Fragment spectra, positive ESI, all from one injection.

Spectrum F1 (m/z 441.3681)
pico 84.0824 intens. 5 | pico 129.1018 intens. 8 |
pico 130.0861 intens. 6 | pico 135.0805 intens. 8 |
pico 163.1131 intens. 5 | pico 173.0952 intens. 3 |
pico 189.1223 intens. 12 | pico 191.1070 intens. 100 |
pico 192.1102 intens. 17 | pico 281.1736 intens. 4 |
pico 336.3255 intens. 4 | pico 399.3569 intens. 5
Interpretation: Best ion formula, uncertain: C25H49N2O4+. This scan alone may not settle the call. Estimated probability 0.71. Elutes at 7.6 min.
Annotated peaks: 129.1018 C6H13N2O+; 130.0861 C6H12NO2+; 135.0805 C9H11O+; 189.1223 C8H17N2O3+; 191.1070 C12H15O2+; 336.3255 C22H42NO+; 399.3569 C23H47N2O3+
Candidates for C25H48N2O4 [M+H]+, with the chance of each: 6-(dodecanoylamino)-2-(heptanoylamino)hexanoic acid, CCCCCCCCCCCC(=O)NCCCCC(NC(=O)CCCCCC)C(=O)O (0.10); something else (0.90)

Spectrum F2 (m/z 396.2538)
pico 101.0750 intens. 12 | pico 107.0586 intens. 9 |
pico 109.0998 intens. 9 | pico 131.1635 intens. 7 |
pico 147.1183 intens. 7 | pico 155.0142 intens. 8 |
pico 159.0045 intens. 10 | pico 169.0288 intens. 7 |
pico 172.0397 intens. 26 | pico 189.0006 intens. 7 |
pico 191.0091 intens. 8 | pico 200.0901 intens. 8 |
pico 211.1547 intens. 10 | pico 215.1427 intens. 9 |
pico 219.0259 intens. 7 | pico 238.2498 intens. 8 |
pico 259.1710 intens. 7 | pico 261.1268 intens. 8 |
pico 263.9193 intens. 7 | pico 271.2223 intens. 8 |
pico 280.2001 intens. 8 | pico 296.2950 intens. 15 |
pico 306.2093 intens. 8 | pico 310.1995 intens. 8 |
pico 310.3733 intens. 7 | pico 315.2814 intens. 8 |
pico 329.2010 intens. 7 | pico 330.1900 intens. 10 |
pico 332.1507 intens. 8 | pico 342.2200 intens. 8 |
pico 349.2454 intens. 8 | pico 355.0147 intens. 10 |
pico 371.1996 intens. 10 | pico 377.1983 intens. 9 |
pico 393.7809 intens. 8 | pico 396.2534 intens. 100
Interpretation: The ion is C20H39NNaO3S+. This ion alone may not settle the call. Elutes at 7.8 min.

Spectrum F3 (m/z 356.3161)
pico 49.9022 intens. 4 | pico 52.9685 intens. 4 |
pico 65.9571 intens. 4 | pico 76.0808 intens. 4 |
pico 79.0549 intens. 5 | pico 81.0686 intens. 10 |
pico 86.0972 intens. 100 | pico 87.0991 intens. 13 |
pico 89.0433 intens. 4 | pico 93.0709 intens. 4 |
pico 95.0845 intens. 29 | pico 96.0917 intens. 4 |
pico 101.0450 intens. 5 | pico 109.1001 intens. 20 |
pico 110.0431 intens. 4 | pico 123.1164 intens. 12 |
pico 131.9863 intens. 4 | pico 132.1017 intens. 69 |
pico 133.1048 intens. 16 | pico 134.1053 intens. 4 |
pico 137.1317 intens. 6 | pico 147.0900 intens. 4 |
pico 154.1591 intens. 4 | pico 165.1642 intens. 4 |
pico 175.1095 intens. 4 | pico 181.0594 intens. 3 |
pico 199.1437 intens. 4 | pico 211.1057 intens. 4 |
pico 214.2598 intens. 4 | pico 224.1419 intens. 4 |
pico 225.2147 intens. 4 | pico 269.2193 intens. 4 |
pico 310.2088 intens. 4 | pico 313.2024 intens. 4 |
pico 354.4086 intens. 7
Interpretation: Tentatively N-Palmitoyl valine, CCCCCCCCCCCCCCCC(=O)NC(C(=O)O)C(C)C or a related isomer (C21H41NO3, [M+H]+). This scan alone may not settle the call. Estimated probability 0.59. Elutes at 8.1 min.
Annotated peaks: 79.0549 C6H7+; 86.0972 C5H12N+; 95.0845 C7H11+; 123.1164 C9H15+; 132.1017 C6H14NO2+; 137.1317 C10H17+
Candidates for C21H41NO3 [M+H]+, with the chance of each: N-Palmitoyl valine, CCCCCCCCCCCCCCCC(=O)NC(C(=O)O)C(C)C (0.18); something else (0.82)

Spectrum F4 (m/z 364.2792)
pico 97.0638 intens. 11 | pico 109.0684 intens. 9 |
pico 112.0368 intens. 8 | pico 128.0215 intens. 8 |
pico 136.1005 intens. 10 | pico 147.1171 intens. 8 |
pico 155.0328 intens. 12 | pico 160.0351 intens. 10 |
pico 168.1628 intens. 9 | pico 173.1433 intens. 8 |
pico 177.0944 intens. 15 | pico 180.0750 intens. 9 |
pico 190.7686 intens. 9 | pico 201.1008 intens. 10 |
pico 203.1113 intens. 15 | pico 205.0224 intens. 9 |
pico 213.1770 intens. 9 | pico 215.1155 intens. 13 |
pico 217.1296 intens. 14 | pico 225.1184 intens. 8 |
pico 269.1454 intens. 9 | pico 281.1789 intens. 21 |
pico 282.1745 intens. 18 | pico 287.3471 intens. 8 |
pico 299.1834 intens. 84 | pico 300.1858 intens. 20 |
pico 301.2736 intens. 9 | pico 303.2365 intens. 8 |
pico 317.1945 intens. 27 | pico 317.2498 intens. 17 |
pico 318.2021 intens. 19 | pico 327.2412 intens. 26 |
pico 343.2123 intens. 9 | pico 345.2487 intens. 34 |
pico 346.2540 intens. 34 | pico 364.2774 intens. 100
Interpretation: Fragments with one fitting formula: 147.1171 C11H15+. Formula: undetermined. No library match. Elutes at 8.1 min.

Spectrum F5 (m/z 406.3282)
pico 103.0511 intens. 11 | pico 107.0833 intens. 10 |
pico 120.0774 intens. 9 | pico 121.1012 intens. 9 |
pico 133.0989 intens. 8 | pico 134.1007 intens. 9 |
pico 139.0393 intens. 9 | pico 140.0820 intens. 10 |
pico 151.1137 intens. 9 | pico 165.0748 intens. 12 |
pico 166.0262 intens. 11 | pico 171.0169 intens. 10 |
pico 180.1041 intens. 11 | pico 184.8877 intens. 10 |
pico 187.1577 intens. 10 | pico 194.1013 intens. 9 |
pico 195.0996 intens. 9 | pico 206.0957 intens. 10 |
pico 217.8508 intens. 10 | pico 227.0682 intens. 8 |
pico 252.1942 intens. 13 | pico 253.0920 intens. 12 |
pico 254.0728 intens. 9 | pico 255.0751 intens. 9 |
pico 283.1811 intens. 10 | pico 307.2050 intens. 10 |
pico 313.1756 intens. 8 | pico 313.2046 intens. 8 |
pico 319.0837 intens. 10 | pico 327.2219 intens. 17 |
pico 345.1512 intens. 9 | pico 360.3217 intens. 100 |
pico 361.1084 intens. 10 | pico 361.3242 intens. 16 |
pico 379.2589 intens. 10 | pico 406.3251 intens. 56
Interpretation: Neutral losses: CH2O2 to 360.3217. Fragments with one fitting formula: 139.0393 C7H7O3+, 121.1012 C9H13+. Candidate ion formulas, none certain: C20H44N3O5+, score 0.23. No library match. Elutes at 8.7 min.

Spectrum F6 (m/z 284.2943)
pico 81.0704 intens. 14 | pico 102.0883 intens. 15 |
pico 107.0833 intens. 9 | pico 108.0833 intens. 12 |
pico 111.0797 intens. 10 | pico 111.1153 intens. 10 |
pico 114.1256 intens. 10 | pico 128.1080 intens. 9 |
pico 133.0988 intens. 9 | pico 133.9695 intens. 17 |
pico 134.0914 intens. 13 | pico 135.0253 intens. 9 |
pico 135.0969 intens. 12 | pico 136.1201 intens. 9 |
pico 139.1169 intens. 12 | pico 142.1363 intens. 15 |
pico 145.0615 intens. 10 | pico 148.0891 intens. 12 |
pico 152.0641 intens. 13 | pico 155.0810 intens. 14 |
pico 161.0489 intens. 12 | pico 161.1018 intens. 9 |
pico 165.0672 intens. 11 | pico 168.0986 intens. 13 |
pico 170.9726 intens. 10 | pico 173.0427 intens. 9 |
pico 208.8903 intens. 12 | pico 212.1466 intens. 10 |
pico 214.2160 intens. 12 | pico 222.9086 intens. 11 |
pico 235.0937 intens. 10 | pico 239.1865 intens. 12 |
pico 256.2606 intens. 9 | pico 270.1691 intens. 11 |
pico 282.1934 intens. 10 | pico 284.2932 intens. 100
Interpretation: Best ion formula, uncertain: C18H38NO+. Some main peaks are unassigned, so the spectrum may be mixed. Elutes at 8.8 min.

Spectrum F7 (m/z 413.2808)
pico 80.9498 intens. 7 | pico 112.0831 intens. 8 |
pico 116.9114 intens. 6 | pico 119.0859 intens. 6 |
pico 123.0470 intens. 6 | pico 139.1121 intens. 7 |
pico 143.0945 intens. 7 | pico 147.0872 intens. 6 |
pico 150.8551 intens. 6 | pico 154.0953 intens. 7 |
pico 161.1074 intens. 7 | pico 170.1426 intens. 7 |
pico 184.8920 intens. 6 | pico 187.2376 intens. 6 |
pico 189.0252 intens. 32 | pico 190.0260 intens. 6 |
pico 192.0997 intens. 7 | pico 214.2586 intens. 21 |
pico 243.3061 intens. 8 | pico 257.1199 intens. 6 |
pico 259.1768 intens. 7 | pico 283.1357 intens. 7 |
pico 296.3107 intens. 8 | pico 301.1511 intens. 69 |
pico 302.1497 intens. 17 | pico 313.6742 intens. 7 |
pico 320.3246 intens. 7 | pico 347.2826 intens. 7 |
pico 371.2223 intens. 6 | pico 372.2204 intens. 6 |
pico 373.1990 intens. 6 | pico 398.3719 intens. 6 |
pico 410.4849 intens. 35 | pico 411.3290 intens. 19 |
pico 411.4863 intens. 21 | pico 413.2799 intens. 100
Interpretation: Fragments with one fitting formula: 161.1074 C10H13N2+, 139.1121 C9H15O+, 119.0859 C9H11+. Formula: undetermined. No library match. Elutes at 9.5 min.

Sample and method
The study covers: Staphylococcus aureus, Staphylococcus haemolyticus, Acinetobacter pittii, Pantoea conspicua
Mass spectrometer: maXis
Study design: Bacterial isolates from the International Space Station were extracted with 50% methanol and profiled by C18 LC-MS/MS in positive mode. The study pairs metabolomic data with metagenomes of each isolate. Runs include isolate samples, solvent and resuspension buffer blanks.
Method: C18 reversed phase, positive mode, maXis Impact
Extract: 50% methanol
Title: Metabolome vs Metagenome Project
Keywords: Bacteria, ISS
